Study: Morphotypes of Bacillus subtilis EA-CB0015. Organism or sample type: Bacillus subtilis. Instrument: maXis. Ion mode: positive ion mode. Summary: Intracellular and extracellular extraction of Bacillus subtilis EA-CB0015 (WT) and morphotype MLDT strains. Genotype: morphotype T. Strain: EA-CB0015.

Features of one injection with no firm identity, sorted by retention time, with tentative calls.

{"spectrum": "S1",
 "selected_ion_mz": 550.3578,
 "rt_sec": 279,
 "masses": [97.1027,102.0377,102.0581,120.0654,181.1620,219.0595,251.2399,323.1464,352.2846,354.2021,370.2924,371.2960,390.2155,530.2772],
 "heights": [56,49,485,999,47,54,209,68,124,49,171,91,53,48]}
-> By mass alone: 120.0654 C4H10NO3+, 97.1027 C7H13+. No confident formula. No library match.

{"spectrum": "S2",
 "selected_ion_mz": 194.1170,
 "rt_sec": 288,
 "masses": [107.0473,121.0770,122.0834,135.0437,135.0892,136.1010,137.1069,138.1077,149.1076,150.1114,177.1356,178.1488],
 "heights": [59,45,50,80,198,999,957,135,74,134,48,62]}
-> Best ion formula, uncertain: C11H16NO2+. Much of the strong signal is not assigned to this ion.

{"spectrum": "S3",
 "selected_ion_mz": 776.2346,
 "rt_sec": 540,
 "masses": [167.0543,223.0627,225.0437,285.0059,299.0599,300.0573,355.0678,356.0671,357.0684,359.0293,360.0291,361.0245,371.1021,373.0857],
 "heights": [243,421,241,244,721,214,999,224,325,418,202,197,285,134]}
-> Likely siloxane background ion. Estimated probability 0.95.
